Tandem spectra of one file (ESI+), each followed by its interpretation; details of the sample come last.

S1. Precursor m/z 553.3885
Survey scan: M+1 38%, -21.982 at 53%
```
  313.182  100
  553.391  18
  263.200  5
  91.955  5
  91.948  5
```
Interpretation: Likely CCCCCCCCCCCCOC(=O)CCSCCC(=O)OCCCCCCC(O)CCCCC or a close isomer (C30H58O5S, [M+Na]+). Another ion of the same compound would help confirm this. Elutes at 7.3 min. Collision energy 27.5.

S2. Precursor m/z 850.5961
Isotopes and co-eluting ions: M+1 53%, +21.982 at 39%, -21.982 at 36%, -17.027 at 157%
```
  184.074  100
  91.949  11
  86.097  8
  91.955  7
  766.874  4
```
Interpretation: C48H85NO9P+; most likely C48H84NO9P as [M+H]+. No structure assigned. A better scan would help confirm this. Elutes at 7.3 min. Collision energy 27.5.
Assigned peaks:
- m/z 86.097 C5H12N+
- m/z 184.074 C5H15NO4P+

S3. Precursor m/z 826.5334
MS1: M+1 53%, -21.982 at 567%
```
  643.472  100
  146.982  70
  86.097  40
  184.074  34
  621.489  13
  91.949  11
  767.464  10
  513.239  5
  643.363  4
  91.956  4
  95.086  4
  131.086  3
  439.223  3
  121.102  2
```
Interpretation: C46H78NNaO8P+; most likely C46H78NO8P as [M+Na]+. No structure assigned. Likely class: Glycerophospholipids. Elutes at 7.3 min. Collision energy 27.5.
Assigned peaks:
- m/z 86.097 C5H12N+
- m/z 146.982 C2H5NaO4P+
- m/z 513.239 C27H39NaO6P+
- m/z 767.464 C43H69NaO8P+ loss of C3H9N

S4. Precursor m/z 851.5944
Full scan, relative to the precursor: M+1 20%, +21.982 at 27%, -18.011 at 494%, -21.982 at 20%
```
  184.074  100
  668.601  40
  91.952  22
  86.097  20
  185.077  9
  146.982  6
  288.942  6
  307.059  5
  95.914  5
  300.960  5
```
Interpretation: Likely the lipid PC 40:6;O (C48H84NO9P, [M+H]+). The selected precursor is its M+1 isotope peak. Elutes at 7.3 min. Collision energy 27.5.

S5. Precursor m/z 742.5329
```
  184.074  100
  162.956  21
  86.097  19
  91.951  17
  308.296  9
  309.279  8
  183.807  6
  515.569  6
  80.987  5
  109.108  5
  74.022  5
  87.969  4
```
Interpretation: Best ion formula, uncertain: C41H77NO8P+. The spectrum may be mixed. Elutes at 7.3 min. Collision energy 27.5.
Assigned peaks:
- m/z 86.097 C5H12N+
- m/z 184.074 C5H15NO4P+
- m/z 308.296 C20H38NO+
- m/z 309.279 C20H37O2+

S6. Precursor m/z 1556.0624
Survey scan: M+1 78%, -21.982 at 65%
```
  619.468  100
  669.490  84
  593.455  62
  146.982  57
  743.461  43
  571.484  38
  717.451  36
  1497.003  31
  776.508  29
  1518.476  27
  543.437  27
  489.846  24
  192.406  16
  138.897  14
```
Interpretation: Best ion formula, uncertain: C88H153N2O16P2+. Another ion of the same compound would help confirm this. Some main peaks are unassigned, so the spectrum may be mixed. Elutes at 7.4 min. Collision energy 27.5.

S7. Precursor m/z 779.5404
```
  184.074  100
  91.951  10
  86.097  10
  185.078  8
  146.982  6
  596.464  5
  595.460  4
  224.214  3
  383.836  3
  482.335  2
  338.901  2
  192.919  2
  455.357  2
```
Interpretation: Likely the lipid PC 36:6 (C44H76NO8P, [M+H]+). The selected precursor is its M+1 isotope peak. Elutes at 7.4 min. Collision energy 27.5.

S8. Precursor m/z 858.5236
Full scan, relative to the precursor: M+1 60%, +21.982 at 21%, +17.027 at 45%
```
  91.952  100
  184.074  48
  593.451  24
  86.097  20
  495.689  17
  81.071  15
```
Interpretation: Small ions: 86.097 C5H12N+, 81.071 C6H9+. Formula: undetermined. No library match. Elutes at 7.4 min. Collision energy 27.5.

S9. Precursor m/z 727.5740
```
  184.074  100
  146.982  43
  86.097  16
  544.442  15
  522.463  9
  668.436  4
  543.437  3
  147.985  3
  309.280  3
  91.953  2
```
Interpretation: C41H80N2O6P+; most likely C41H79N2O6P as [M+H]+. No structure assigned. A better scan would help confirm this. The spectrum may be mixed. Elutes at 7.4 min. Collision energy 27.5.
Assigned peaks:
- m/z 86.097 C5H12N+
- m/z 184.074 C5H15NO4P+
- m/z 522.463 C29H65NO4P+

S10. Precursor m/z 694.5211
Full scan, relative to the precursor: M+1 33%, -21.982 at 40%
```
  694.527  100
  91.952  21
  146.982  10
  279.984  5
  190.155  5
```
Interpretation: Reads as inorganic or metal-containing ion. Elutes at 7.4 min. Collision energy 27.5.

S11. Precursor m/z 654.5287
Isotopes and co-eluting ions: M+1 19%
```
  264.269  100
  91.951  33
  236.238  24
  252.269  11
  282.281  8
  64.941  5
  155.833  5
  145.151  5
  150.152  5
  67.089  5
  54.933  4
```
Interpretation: Best ion formula, uncertain: C38H72NO7+. Elutes at 7.4 min. Collision energy 27.5.
Assigned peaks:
- m/z 236.238 C16H30N+
- m/z 252.269 C17H34N+
- m/z 264.269 C18H34N+
- m/z 282.281 C18H36NO+

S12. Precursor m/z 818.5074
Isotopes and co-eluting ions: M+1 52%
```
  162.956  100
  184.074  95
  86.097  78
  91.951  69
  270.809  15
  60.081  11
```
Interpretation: Likely the lipid PC 36:5 (C44H78NO8P, [M+K]+). Another ion of the same compound would help confirm this. Elutes at 7.4 min. Collision energy 27.5.
Assigned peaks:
- m/z 60.081 C3H10N+
- m/z 86.097 C5H12N+
- m/z 162.956 C2H5KO4P+

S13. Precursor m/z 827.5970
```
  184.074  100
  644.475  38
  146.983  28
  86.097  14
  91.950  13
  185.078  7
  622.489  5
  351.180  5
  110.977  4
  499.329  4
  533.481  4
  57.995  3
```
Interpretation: Likely the lipid PC 38:4;O (C46H84NO9P, [M+H]+). The selected precursor is its M+1 isotope peak. The spectrum may be mixed. Elutes at 7.4 min. Collision energy 27.5.

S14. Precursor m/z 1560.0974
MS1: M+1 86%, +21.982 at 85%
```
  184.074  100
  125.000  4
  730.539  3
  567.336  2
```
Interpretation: Lipid PC 36:5 (C44H78NO8P, [2M+H]+); chains and positions are not fixed. Another ion of the same compound would help confirm this. Elutes at 7.5 min. Collision energy 27.5.
Assigned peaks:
- m/z 184.074 C5H15NO4P+

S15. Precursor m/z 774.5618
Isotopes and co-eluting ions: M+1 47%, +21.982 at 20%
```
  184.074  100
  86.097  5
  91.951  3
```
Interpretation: Likely the lipid PC 34:2;O (C42H80NO9P, [M+H]+). Elutes at 7.5 min. Collision energy 27.5.
Assigned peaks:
- m/z 86.097 C5H12N+
- m/z 184.074 C5H15NO4P+

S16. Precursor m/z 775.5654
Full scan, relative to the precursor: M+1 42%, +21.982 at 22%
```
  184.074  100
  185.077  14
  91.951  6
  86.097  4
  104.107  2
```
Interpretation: Likely the lipid PC 34:2;O (C42H80NO9P, [M+H]+). The selected precursor is its M+1 isotope peak. Elutes at 7.5 min. Collision energy 27.5.

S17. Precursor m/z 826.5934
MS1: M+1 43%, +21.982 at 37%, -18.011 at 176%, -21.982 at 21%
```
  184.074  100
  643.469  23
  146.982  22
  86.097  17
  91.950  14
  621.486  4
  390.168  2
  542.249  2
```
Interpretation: Likely the lipid PC 38:4;O (C46H84NO9P, [M+H]+). A better scan would help confirm this. Elutes at 7.5 min. Collision energy 27.5.
Assigned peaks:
- m/z 86.097 C5H12N+
- m/z 184.074 C5H15NO4P+
- m/z 621.486 C34H70O7P+
- m/z 643.469 C36H68O7P+ loss of C10H17NO2

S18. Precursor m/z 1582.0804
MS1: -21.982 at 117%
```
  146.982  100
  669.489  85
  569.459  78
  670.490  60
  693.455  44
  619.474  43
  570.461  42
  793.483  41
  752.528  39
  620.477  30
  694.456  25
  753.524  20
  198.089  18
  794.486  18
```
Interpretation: Best ion formula, uncertain: C88H156N2NaO16P2+. Another ion of the same compound would help confirm this. Some main peaks are unassigned, so the spectrum may be mixed. Elutes at 7.5 min. Collision energy 27.5.

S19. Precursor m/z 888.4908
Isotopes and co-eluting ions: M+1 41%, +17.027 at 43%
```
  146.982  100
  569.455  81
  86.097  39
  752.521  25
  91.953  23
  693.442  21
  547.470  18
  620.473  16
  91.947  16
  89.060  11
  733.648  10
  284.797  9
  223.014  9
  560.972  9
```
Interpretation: Small ions: 89.060 C4H9O2+, 86.097 C5H12N+. Formula: undetermined. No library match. Elutes at 7.5 min. Collision energy 27.5.

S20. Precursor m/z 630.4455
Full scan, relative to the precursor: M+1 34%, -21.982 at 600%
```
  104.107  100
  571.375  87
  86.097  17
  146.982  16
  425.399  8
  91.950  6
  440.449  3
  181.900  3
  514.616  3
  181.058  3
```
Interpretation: Likely the lipid LPC 24:0 (C32H66NO7P, [M+Na]+). Elutes at 7.5 min. Collision energy 27.5.
Assigned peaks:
- m/z 86.097 C5H12N+
- m/z 104.107 C5H14NO+
- m/z 146.982 C2H5NaO4P+
- m/z 425.399 C27H53O3+
- m/z 571.375 C29H57NaO7P+ loss of C3H9N

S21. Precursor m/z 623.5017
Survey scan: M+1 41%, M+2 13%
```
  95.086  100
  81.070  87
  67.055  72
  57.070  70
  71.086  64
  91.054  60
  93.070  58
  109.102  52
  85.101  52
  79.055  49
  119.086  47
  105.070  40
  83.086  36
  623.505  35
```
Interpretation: Best ion formula, uncertain: C41H67O4+. Elutes at 7.5 min. Collision energy 27.5.
Assigned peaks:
- m/z 57.070 C4H9+
- m/z 67.055 C5H7+
- m/z 71.086 C5H11+
- m/z 79.055 C6H7+
- m/z 81.070 C6H9+
- m/z 83.086 C6H11+
- m/z 85.101 C6H13+
- m/z 91.054 C7H7+
- m/z 93.070 C7H9+
- m/z 95.086 C7H11+
- m/z 105.070 C8H9+
- m/z 109.102 C8H13+
- m/z 119.086 C9H11+
- m/z 623.505 C41H67O4+ (precursor)

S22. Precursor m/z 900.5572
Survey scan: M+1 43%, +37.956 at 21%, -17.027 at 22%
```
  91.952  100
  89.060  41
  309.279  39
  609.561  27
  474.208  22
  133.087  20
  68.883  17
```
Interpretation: Best ion formula, uncertain: C47H83NO13P+. Another ion of the same compound would help confirm this. Elutes at 7.5 min. Collision energy 27.5.
Assigned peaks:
- m/z 309.279 C20H37O2+
- m/z 609.561 C42H73O2+

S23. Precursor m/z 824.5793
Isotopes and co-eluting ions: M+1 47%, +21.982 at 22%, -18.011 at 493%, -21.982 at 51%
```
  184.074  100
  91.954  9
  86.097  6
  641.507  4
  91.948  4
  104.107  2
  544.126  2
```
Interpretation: Tentatively the lipid PC 38:5;O (C46H82NO9P, [M+H]+). The call may need more than this one scan. Elutes at 7.5 min. Collision energy 27.5.
Assigned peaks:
- m/z 86.097 C5H12N+
- m/z 184.074 C5H15NO4P+
- m/z 641.507 C41H70O3P+ loss of C5H13NO6

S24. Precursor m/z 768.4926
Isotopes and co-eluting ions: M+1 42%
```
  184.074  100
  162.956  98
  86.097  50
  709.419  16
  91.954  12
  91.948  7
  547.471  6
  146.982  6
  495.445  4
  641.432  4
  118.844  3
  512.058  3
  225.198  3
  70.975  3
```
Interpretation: C40H76KNO8P+; most likely C40H76NO8P as [M+K]+. No structure assigned. Another ion of the same compound would help confirm this. Elutes at 7.5 min. Collision energy 27.5.
Assigned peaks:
- m/z 86.097 C5H12N+
- m/z 162.956 C2H5KO4P+
- m/z 547.471 C35H63O4+
- m/z 709.419 C37H67KO8P+ loss of C3H9N

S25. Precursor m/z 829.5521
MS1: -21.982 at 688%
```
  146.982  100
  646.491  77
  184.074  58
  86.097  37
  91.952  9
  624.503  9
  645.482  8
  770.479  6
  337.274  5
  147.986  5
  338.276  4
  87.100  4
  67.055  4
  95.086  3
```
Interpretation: Likely the lipid PC 38:6 (C46H80NO8P, [M+Na]+). The selected precursor is its M+1 isotope peak. Elutes at 7.6 min. Collision energy 27.5.

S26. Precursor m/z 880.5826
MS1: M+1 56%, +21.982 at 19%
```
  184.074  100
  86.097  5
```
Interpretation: Best ion formula, uncertain: C52H83NO8P+. Elutes at 7.6 min. Collision energy 27.5.
Assigned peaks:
- m/z 86.097 C5H12N+
- m/z 184.074 C5H15NO4P+

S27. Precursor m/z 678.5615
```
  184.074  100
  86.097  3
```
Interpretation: Likely the lipid SM 32:0;O2 (C37H77N2O6P, [M+H]+). The selected precursor is its M+1 isotope peak. The spectrum may be mixed. Elutes at 7.6 min. Collision energy 27.5.

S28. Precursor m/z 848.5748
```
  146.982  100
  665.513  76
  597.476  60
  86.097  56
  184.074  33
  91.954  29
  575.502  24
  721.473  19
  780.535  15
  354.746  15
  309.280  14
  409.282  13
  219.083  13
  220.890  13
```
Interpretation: Tentatively the lipid PC 38:4;O (C46H84NO9P, [M+Na]+). The spectrum may be mixed. Elutes at 7.6 min. Collision energy 27.5.
Assigned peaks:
- m/z 86.097 C5H12N+
- m/z 146.982 C2H5NaO4P+
- m/z 219.083 C7H16NaO6+

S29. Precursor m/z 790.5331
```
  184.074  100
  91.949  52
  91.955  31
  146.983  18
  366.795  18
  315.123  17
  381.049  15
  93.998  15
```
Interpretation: Composition C45H77NO8P+; not identified further. A better scan would help confirm this. The spectrum may be mixed. Elutes at 7.6 min. Collision energy 27.5.

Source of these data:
Sample origin: Mus musculus
Mass spectrometer: Thermo Q Exactive Orbitrap
This injection: treatment: vehicle; material: blood plasma; medium: linoleic acid-enriched diet; sample source: Plasma; chromatography: Reversed phase; Thermo Acclaim C30 (150 x 2.1mm,3um); diet: LA
Data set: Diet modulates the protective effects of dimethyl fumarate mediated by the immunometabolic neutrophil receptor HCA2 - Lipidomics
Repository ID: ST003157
